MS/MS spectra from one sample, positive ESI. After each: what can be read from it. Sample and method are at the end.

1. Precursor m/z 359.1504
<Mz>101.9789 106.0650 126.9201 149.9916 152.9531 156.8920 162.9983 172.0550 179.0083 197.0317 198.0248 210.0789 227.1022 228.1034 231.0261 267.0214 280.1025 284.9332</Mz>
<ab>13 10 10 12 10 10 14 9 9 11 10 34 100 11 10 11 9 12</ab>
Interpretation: [M+H]+ of C16H18N6O4; probably 2-Phenylaminoadenosine, Nc1nc(Nc2ccccc2)nc2c1ncn2C1OC(CO)C(O)C1O or a near isomer. This scan alone may not settle the call. (p = 0.72). RT 163 s.
Ranked candidates for C16H18N6O4 [M+H]+: 2-Phenylaminoadenosine, Nc1nc(Nc2ccccc2)nc2c1ncn2C1OC(CO)C(O)C1O: 0.27; none of these: 0.73
Peak formulas, by exact mass: 106.0650 C7H8N+; 198.0248 C5H4N5O4+; 280.1025 C11H14N5O4+ loss of C5H5N

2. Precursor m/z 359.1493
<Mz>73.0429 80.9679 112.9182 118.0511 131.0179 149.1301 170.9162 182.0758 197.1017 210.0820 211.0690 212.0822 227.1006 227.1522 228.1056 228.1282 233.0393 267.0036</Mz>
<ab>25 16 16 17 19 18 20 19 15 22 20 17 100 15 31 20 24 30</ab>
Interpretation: [M+H]+ of C16H18N6O4; probably 2-Phenylaminoadenosine, Nc1nc(Nc2ccccc2)nc2c1ncn2C1OC(CO)C(O)C1O or a near isomer. This scan alone may not settle the call. (p = 0.74). RT 165 s.
Ranked candidates for C16H18N6O4 [M+H]+: 2-Phenylaminoadenosine, Nc1nc(Nc2ccccc2)nc2c1ncn2C1OC(CO)C(O)C1O: 0.27; none of these: 0.73
Peak formulas, by exact mass: 118.0511 C4H8NO3+; 197.1017 C8H13N4O2+; 212.0822 C12H10N3O+; 233.0393 C8H5N6O3+

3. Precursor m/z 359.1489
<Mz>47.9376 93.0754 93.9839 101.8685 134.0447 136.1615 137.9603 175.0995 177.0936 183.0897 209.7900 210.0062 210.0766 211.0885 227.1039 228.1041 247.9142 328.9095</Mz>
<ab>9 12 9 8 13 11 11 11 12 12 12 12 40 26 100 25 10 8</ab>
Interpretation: [M+H]+ of C16H18N6O4; probably 2-Phenylaminoadenosine, Nc1nc(Nc2ccccc2)nc2c1ncn2C1OC(CO)C(O)C1O or a near isomer. (p = 0.79). RT 166 s.
Ranked candidates for C16H18N6O4 [M+H]+: 2-Phenylaminoadenosine, Nc1nc(Nc2ccccc2)nc2c1ncn2C1OC(CO)C(O)C1O: 0.38; none of these: 0.62
Peak formulas, by exact mass: 183.0897 C12H11N2+; 227.1039 C11H11N6+

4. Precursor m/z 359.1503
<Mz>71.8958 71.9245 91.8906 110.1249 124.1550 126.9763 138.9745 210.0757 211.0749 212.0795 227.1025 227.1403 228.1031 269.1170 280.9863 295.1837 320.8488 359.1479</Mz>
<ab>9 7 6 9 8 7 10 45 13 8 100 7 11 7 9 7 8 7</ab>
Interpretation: [M+H]+ of C16H18N6O4; a weak lead is 2-Phenylaminoadenosine, Nc1nc(Nc2ccccc2)nc2c1ncn2C1OC(CO)C(O)C1O or something close to it. (p = 0.65). RT 169 s.
Ranked candidates for C16H18N6O4 [M+H]+: 2-Phenylaminoadenosine, Nc1nc(Nc2ccccc2)nc2c1ncn2C1OC(CO)C(O)C1O: 0.43; none of these: 0.57

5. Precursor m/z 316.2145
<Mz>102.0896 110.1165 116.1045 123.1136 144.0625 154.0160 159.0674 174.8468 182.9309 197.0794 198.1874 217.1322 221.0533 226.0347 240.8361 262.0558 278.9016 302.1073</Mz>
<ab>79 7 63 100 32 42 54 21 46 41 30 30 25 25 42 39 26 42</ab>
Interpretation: Best ion formula, uncertain: C16H30NO5+. This scan alone may not settle the call. Much of the strong signal is not assigned to this ion. RT 172 s.

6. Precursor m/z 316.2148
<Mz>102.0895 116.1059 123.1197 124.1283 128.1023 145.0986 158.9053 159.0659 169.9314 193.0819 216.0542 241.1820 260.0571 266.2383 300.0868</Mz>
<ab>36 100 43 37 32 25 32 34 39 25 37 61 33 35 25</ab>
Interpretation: Best ion formula, uncertain: C16H30NO5+. This scan alone may not settle the call. Much of the strong signal is not assigned to this ion. RT 173 s.

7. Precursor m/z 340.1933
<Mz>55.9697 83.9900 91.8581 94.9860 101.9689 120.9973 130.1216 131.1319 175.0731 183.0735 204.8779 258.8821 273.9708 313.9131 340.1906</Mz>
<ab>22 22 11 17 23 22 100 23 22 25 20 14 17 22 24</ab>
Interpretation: [M]+ of C21H26NO3; best candidate, uncertain: mepenzolate, C[N+]1(C)CCCC(OC(=O)C(O)(c2ccccc2)c2ccccc2)C1. Much of the strong signal is not assigned to this ion. RT 173 s.

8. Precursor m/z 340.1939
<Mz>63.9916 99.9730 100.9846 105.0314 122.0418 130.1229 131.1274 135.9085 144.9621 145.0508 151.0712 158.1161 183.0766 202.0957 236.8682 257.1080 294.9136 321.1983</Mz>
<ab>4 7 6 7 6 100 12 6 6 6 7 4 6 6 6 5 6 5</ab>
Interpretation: Best ion formula, uncertain: C21H26NO3+. (p = 0.79). RT 183 s.
Peak formulas, by exact mass: 105.0314 C7H5O+; 130.1229 C7H16NO+; 158.1161 C8H16NO2+

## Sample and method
Acquired on: maXis
This injection: run type: standard; dose: 10 µM; extract: methanol
Title: NIH Pharmacologically Active Library
MassIVE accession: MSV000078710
